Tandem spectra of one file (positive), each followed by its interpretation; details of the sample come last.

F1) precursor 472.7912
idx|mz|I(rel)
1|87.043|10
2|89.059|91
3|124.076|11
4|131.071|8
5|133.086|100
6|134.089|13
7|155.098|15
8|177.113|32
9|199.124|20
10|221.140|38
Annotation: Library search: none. No formula scored well. Fragments with one fitting formula: 124.076 C7H10NO+, 89.059 C4H9O2+, 87.043 C4H7O2+. Retention time: 3.4 min.

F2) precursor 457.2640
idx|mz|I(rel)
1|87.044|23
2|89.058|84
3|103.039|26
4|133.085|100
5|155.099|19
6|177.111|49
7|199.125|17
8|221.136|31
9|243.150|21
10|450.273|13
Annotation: Ion formula C20H41O11+; adduct and structure open. This scan alone may not settle the call. Retention time: 3.4 min.

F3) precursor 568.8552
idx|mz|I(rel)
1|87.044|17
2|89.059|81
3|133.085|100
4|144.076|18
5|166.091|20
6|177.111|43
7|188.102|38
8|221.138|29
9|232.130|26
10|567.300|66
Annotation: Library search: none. No formula scored well. Fragments with one fitting formula: 144.076 C5H10N3O2+, 89.059 C4H9O2+, 87.044 C4H7O2+. Retention time: 3.6 min.

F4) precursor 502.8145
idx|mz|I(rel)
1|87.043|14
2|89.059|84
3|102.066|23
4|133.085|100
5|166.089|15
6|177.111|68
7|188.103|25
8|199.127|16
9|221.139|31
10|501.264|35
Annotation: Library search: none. No formula scored well. Fragments with one fitting formula: 89.059 C4H9O2+. Retention time: 3.5 min.

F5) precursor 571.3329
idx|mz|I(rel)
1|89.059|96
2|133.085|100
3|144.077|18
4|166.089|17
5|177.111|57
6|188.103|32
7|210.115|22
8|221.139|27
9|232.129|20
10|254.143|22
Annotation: Ion formula probably C26H51O13+. Another ion of the same compound would help confirm this. (p = 0.52). Retention time: 3.5 min.
Peaks: 221.139 C10H21O5+; 177.111 C8H17O4+; 133.085 C6H13O3+; 89.059 C4H9O2+

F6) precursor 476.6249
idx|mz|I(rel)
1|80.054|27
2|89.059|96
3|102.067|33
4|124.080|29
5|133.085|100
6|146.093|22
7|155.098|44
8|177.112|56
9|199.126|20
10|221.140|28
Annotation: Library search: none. No formula scored well. Fragments with one fitting formula: 89.059 C4H9O2+. Retention time: 3.8 min.

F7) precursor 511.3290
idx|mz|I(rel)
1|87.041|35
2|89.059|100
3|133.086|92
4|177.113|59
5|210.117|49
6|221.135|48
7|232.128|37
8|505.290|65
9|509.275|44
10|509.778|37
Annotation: Ion formula probably C28H47O8+. This scan alone may not settle the call. Much of the strong signal is not assigned to this ion. Retention time: 3.5 min.

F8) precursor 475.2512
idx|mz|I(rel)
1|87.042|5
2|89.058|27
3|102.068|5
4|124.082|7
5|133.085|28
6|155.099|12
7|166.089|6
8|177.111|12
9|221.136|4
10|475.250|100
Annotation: Ion formula probably C21H40NaO10+. Another ion of the same compound would help confirm this. Retention time: 3.7 min.

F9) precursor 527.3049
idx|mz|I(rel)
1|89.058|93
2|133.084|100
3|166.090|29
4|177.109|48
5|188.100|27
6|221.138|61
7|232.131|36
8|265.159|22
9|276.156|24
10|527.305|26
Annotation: Ion formula probably C24H47O12+. This scan alone may not settle the call. Much of the strong signal is not assigned to this ion. Retention time: 3.5 min.

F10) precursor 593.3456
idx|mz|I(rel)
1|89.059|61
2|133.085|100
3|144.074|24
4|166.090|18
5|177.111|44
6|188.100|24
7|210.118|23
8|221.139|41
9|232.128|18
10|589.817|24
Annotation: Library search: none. No formula scored well. Fragments with one fitting formula: 89.059 C4H9O2+. Retention time: 3.6 min.

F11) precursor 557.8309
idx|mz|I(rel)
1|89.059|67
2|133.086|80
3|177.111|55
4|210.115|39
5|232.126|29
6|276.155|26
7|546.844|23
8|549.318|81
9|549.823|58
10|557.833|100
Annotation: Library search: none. No formula scored well. Fragments with one fitting formula: 133.086 C6H13O3+, 89.059 C4H9O2+. Retention time: 3.5 min.

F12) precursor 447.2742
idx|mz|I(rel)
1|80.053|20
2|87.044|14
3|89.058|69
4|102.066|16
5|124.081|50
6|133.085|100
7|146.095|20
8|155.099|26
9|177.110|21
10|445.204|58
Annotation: Ion formula probably C26H39O6+. This scan alone may not settle the call. Much of the strong signal is not assigned to this ion. Retention time: 3.7 min.

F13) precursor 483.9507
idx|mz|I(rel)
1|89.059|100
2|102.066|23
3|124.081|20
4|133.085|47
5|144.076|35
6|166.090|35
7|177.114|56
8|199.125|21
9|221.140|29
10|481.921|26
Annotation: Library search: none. No formula scored well. Fragments with one fitting formula: 144.076 C5H10N3O2+, 89.059 C4H9O2+. Retention time: 3.7 min.

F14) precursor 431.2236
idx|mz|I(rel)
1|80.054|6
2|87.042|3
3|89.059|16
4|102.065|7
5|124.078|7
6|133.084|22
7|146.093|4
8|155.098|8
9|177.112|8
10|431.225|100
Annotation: Ion formula probably C19H36NaO9+. Another ion of the same compound would help confirm this. Retention time: 3.7 min.

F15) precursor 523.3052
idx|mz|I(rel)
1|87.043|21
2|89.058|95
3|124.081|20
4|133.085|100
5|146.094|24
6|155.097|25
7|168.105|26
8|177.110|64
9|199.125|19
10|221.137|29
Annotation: Ion formula probably C32H43O6+. This scan alone may not settle the call. Much of the strong signal is not assigned to this ion. Retention time: 3.5 min.

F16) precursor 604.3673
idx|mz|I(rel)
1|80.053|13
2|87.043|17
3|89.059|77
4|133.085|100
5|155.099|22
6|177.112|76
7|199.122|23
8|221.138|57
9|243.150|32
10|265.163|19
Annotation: Ion formula probably C30H54NO11+. This scan alone may not settle the call. (p = 0.85). Retention time: 3.6 min.
Peaks: 265.163 C12H25O6+; 221.138 C10H21O5+; 177.112 C8H17O4+; 133.085 C6H13O3+; 89.059 C4H9O2+; 87.043 C4H7O2+

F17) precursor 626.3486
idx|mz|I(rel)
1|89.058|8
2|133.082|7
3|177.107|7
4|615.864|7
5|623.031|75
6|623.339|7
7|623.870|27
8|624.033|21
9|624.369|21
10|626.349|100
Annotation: Ion formula probably C30H53NNaO11+. Another ion of the same compound would help confirm this. Much of the strong signal is not assigned to this ion. Retention time: 3.6 min.

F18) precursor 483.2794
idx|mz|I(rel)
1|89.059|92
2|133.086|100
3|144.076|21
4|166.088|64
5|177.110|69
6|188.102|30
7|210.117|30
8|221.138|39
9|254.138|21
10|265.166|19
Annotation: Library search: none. No formula scored well. Fragments with one fitting formula: 144.076 C5H10N3O2+, 133.086 C6H13O3+, 89.059 C4H9O2+. Retention time: 3.4 min.

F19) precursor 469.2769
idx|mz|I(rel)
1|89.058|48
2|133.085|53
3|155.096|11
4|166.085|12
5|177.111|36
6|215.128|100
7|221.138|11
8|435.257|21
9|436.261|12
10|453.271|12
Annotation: Ion formula probably C25H41O8+. This scan alone may not settle the call. (p = 0.69). Retention time: 3.7 min.
Peaks: 221.138 C10H21O5+; 215.128 C11H19O4+; 177.111 C8H17O4+; 133.085 C6H13O3+

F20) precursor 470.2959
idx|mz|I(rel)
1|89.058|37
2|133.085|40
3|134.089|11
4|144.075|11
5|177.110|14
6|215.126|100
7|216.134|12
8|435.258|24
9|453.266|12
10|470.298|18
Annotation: C21H44NO10+; most likely C21H40O10 as [M+NH4]+. No structure assigned. (p = 0.87). Retention time: 3.7 min.
Peaks: 470.298 C21H44NO10+ (precursor); 453.266 C21H41O10+; 435.258 C21H39O9+; 215.126 C11H19O4+; 133.085 C6H13O3+
Structure candidates for C21H40O10 [M+NH4]+, most likely first: 0.17 O=C(O)CCCCCCCC(=O)OCCOCCOCCOCCOCCOCCO (in silico); 0.83 other

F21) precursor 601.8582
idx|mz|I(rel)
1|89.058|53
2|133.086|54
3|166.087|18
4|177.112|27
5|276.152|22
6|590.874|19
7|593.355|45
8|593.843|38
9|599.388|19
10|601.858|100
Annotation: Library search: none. No formula scored well. Retention time: 3.6 min.

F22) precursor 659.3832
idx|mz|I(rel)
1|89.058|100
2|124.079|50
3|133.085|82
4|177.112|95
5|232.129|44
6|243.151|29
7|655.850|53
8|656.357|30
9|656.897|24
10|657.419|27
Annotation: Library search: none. No formula scored well. Retention time: 3.7 min.

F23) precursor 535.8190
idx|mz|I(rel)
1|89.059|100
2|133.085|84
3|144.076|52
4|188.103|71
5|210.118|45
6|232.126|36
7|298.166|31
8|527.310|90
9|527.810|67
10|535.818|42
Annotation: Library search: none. No formula scored well. Fragments with one fitting formula: 144.076 C5H10N3O2+, 89.059 C4H9O2+. Retention time: 3.5 min.

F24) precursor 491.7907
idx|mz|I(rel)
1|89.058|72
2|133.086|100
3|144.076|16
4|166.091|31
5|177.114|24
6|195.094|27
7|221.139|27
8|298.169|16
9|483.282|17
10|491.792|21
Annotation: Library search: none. No formula scored well. Fragments with one fitting formula: 144.076 C5H10N3O2+. Retention time: 3.4 min.

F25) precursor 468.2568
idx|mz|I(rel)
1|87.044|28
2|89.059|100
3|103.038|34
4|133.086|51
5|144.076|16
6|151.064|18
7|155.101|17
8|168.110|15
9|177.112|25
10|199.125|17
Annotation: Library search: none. No formula scored well. Fragments with one fitting formula: 144.076 C5H10N3O2+, 133.086 C6H13O3+, 89.059 C4H9O2+, 87.044 C4H7O2+. Retention time: 3.4 min.

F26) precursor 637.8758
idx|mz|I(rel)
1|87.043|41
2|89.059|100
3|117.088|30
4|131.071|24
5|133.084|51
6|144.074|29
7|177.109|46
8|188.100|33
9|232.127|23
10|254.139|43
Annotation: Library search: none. No formula scored well. Fragments with one fitting formula: 131.071 C6H11O3+, 89.059 C4H9O2+. Retention time: 3.7 min.

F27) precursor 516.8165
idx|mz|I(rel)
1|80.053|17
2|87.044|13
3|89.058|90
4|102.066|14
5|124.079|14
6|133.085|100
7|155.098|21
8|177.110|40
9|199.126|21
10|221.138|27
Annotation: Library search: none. No formula scored well. Fragments with one fitting formula: 102.066 C3H8N3O+, 87.044 C4H7O2+. Retention time: 3.5 min.

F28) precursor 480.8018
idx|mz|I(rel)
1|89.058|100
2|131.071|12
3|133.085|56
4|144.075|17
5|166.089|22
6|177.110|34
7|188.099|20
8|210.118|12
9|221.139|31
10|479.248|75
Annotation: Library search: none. No formula scored well. Fragments with one fitting formula: 144.075 C5H10N3O2+, 131.071 C6H11O3+. Retention time: 3.4 min.

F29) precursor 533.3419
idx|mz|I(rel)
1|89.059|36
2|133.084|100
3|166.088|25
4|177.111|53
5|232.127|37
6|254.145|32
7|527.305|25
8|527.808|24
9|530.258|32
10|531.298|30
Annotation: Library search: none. No formula scored well. Fragments with one fitting formula: 89.059 C4H9O2+. Retention time: 3.5 min.

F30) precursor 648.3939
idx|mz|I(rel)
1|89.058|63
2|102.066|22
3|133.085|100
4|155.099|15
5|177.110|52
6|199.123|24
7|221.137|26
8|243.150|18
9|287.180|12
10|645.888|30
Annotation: Ion formula probably C32H58NO12+. This scan alone may not settle the call. Retention time: 3.7 min.

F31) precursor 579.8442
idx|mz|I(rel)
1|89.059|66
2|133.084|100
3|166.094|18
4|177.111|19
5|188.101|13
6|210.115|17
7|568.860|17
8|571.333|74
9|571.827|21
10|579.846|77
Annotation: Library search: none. No formula scored well. Fragments with one fitting formula: 89.059 C4H9O2+. Retention time: 3.6 min.

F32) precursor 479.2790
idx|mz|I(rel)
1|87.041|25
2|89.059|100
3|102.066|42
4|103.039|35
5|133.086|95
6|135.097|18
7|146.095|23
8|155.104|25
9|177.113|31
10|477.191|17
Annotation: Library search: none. No formula scored well. Fragments with one fitting formula: 133.086 C6H13O3+, 103.039 C4H7O3+, 102.066 C3H8N3O+, 89.059 C4H9O2+. Retention time: 3.4 min.

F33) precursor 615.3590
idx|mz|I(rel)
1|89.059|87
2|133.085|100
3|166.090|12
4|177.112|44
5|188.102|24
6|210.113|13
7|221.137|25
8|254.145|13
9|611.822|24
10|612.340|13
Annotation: Ion formula probably C28H55O14+. Another ion of the same compound would help confirm this. (p = 0.85). Retention time: 3.6 min.
Peaks: 221.137 C10H21O5+; 177.112 C8H17O4+; 133.085 C6H13O3+; 89.059 C4H9O2+

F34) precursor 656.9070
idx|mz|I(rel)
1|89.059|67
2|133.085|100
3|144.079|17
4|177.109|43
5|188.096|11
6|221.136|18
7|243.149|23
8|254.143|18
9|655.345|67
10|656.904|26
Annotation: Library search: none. No formula scored well. Fragments with one fitting formula: 89.059 C4H9O2+. Retention time: 3.7 min.

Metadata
Organism or sample type: Homo sapiens
Instrument: maXis impact HD
Method: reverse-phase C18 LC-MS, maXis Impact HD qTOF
Extract: 90% ethanol-water
Material: stool (fecal swab)
Data set: American Gut Phase 1 - Metabolomics
MassIVE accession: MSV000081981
